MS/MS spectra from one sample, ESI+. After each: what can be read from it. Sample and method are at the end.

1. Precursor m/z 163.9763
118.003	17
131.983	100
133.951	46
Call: Probably not a sample metabolite as such: nickel adduct ion, NiC7H6O+. This scan alone may not settle the call. (p = 0.67). RT 16.2 min.

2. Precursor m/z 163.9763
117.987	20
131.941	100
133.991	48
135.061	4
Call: Likely inorganic or metal-containing ion. This scan alone may not settle the call. (p = 0.76). RT 16.2 min.

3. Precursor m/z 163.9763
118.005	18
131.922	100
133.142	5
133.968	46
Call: Likely inorganic or metal-containing ion. This scan alone may not settle the call. (p = 0.78). RT 16.2 min.

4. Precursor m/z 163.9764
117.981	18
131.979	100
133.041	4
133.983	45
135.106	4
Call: Likely inorganic or metal-containing ion. This scan alone may not settle the call. (p = 0.78). RT 16.2 min.

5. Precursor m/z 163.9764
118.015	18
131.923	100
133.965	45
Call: Likely inorganic or metal-containing ion. (p = 0.80). RT 16.3 min.

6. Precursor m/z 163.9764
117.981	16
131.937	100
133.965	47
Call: Likely inorganic or metal-containing ion. (p = 0.65). RT 16.3 min.

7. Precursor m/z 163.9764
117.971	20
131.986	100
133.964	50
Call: Likely inorganic or metal-containing ion. This scan alone may not settle the call. (p = 0.56). RT 16.3 min.

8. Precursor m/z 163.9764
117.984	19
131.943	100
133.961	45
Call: Likely inorganic or metal-containing ion. This scan alone may not settle the call. (p = 0.70). RT 16.3 min.

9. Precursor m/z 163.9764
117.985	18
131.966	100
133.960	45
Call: Probably not a sample metabolite as such: iron adduct ion, FeC3H8O4+. This scan alone may not settle the call. (p = 0.81). RT 16.3 min.

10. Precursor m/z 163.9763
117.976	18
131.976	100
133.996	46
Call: Likely inorganic or metal-containing ion. (p = 0.80). RT 16.3 min.

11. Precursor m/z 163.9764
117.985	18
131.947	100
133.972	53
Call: Likely inorganic or metal-containing ion. This scan alone may not settle the call. (p = 0.71). RT 16.4 min.

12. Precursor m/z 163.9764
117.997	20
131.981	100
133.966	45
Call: Likely inorganic or metal-containing ion. This scan alone may not settle the call. (p = 0.70). RT 16.4 min.

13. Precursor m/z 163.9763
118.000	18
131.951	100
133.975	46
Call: Likely inorganic or metal-containing ion. This scan alone may not settle the call. (p = 0.61). RT 16.4 min.

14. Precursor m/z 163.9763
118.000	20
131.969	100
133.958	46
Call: Likely inorganic or metal-containing ion. This scan alone may not settle the call. (p = 0.74). RT 16.4 min.

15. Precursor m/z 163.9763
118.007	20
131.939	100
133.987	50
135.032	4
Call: Likely inorganic or metal-containing ion. This scan alone may not settle the call. (p = 0.74). RT 16.4 min.

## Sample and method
Organism: Homo sapiens
Mass spectrometer: LTQ Orbitrap Velos (Thermo Scientific)
This injection: material: maternal plasma
Dataset: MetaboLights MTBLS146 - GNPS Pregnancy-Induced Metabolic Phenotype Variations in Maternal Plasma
